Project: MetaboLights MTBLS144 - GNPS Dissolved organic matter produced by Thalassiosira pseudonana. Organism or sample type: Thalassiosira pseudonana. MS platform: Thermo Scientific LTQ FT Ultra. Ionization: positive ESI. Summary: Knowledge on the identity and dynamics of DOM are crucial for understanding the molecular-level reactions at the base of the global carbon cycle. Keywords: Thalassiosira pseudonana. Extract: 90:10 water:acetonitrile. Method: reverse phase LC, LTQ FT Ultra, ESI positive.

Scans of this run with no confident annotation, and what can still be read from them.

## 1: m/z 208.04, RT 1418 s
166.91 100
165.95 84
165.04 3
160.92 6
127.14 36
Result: Reads as inorganic or metal-containing ion. (p = 0.80)

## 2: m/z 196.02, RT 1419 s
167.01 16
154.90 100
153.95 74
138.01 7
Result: Reads as inorganic or metal-containing ion. This scan alone may not settle the call. (p = 0.78)

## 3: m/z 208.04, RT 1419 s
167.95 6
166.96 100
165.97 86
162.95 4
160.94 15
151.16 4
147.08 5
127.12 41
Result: Reads as inorganic or metal-containing ion. This scan alone may not settle the call. (p = 0.78)

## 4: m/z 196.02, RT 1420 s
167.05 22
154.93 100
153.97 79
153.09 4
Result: Reads as inorganic or metal-containing ion. This scan alone may not settle the call. (p = 0.70)

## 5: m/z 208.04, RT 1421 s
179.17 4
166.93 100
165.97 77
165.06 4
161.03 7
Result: Reads as inorganic or metal-containing ion. This scan alone may not settle the call. (p = 0.78)

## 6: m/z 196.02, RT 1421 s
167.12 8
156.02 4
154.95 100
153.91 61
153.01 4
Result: Reads as inorganic or metal-containing ion. This scan alone may not settle the call. (p = 0.78)

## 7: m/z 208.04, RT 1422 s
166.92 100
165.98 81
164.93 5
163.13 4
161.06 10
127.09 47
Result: Reads as inorganic or metal-containing ion. This scan alone may not settle the call. (p = 0.73)

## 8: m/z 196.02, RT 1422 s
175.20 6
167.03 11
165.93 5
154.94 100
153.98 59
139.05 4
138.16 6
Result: Reads as inorganic or metal-containing ion. (p = 0.65)

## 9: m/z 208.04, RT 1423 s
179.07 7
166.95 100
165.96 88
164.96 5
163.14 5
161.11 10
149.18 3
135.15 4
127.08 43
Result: Reads as inorganic or metal-containing ion. This scan alone may not settle the call. (p = 0.78)

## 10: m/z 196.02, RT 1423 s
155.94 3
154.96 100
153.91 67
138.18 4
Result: Reads as inorganic or metal-containing ion. This scan alone may not settle the call. (p = 0.78)

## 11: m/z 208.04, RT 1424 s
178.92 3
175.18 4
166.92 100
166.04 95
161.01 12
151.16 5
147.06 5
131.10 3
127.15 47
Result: Reads as inorganic or metal-containing ion. This scan alone may not settle the call. (p = 0.76)

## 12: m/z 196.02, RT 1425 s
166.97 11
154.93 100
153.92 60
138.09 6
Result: Reads as inorganic or metal-containing ion. This scan alone may not settle the call. (p = 0.55)

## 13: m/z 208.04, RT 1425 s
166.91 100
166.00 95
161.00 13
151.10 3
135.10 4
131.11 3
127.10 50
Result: Reads as inorganic or metal-containing ion. This scan alone may not settle the call. (p = 0.78)

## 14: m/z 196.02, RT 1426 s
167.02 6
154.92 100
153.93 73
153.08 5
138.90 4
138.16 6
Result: Reads as inorganic or metal-containing ion. (p = 0.65)

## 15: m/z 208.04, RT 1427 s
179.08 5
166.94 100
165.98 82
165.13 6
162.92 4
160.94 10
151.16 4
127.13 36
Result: Reads as inorganic or metal-containing ion. This scan alone may not settle the call. (p = 0.63)

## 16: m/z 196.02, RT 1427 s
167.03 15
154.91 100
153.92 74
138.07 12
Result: Reads as inorganic or metal-containing ion. This scan alone may not settle the call. (p = 0.53)

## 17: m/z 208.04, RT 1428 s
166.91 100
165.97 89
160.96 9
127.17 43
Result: Reads as inorganic or metal-containing ion. (p = 0.80)

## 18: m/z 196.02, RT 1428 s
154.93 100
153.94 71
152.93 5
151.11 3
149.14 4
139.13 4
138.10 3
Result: Reads as inorganic or metal-containing ion. This scan alone may not settle the call. (p = 0.59)

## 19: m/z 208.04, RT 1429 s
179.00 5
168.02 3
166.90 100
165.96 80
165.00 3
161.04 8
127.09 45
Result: Reads as inorganic or metal-containing ion. (p = 0.80)

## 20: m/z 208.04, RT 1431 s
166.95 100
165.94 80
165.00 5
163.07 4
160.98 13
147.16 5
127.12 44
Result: Reads as inorganic or metal-containing ion. This scan alone may not settle the call. (p = 0.58)

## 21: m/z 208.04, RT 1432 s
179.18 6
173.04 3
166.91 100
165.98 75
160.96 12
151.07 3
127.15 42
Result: Reads as inorganic or metal-containing ion. This scan alone may not settle the call. (p = 0.78)

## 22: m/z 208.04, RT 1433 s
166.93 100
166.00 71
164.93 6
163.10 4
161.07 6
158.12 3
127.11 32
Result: Reads as inorganic or metal-containing ion. This scan alone may not settle the call. (p = 0.76)

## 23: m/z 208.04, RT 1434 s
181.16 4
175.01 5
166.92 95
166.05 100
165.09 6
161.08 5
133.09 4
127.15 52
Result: Reads as inorganic or metal-containing ion. This scan alone may not settle the call. (p = 0.74)

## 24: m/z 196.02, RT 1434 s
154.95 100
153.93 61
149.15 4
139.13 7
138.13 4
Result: Reads as inorganic or metal-containing ion. (p = 0.80)

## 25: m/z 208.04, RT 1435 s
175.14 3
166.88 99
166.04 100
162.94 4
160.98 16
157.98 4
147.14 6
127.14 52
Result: Reads as inorganic or metal-containing ion. This scan alone may not settle the call. (p = 0.78)

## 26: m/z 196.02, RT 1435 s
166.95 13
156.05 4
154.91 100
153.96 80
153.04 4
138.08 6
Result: Reads as inorganic or metal-containing ion. (p = 0.65)

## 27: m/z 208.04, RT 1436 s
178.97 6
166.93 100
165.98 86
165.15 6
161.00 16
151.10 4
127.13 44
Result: Reads as inorganic or metal-containing ion. This scan alone may not settle the call. (p = 0.78)

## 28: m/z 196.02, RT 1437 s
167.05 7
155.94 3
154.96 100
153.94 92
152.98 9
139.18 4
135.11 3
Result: Reads as inorganic or metal-containing ion. This scan alone may not settle the call. (p = 0.78)

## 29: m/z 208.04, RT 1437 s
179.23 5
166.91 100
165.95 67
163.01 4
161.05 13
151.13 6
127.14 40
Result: Reads as inorganic or metal-containing ion. (p = 0.80)
